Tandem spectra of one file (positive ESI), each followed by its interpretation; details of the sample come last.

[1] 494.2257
- moz=70.0655; intensity=0.745; label=C4H8N+
- moz=72.0810; intensity=0.763; label=C4H10N+
- moz=84.0445; intensity=0.362; label=C4H6NO+
- moz=84.0810; intensity=0.278; label=C5H10N+
- moz=86.0965; intensity=1.000; label=C5H12N+
- moz=110.0711; intensity=0.438; label=C5H8N3+
- moz=120.0808; intensity=0.511; label=C8H10N+
- moz=129.1023; intensity=0.353
- moz=136.0758; intensity=0.374; label=C8H10NO+
- moz=147.0764; intensity=0.310; label=C5H11N2O3+
Best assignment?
Best ion formula, uncertain: C22H32N5O8+. The call may need more than this one scan. Elutes at 1.1 min.
Candidates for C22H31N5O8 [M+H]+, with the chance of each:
CC(C)C(NC(=O)C(N)Cc1ccccc1)C(=O)NC(CC(N)=O)C(=O)NC(CC(=O)O)C(=O)O (in silico) 0.10
not listed 0.90

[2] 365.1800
- moz=70.0655; intensity=0.304; label=C4H8N+
- moz=72.0811; intensity=0.189; label=C4H10N+
- moz=84.0445; intensity=0.223; label=C4H6NO+
- moz=86.0966; intensity=0.726; label=C5H12N+
- moz=110.0713; intensity=0.197; label=C5H8N3+
- moz=120.0808; intensity=1.000; label=C8H10N+
- moz=154.0978; intensity=0.218; label=C7H12N3O+
- moz=166.0863; intensity=0.296; label=C9H12NO2+
- moz=217.1373; intensity=0.233
- moz=365.1804; intensity=0.215; label=C15H26N4NaO5+ (precursor)
Which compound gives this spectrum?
Best ion formula, uncertain: C15H26N4NaO5+. The call may need more than this one scan. Elutes at 1.2 min.

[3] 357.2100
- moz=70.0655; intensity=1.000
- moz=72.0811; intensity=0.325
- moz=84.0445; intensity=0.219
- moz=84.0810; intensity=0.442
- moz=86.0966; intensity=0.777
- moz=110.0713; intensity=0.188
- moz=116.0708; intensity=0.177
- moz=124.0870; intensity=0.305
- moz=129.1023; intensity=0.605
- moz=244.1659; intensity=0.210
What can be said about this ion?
By mass alone: 124.0870 C6H10N3+, 116.0708 C5H10NO2+, 110.0713 C5H8N3+, 86.0966 C5H12N+, 84.0810 C5H10N+, 84.0445 C4H6NO+, 72.0811 C4H10N+, 70.0655 C4H8N+. Elutes at 1.2 min.

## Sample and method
Sample origin: Mus musculus
MS platform: Q Exactive
Run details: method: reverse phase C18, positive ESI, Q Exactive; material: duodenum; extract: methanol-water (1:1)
Title: ABX 3D Mouse Plates 1-16
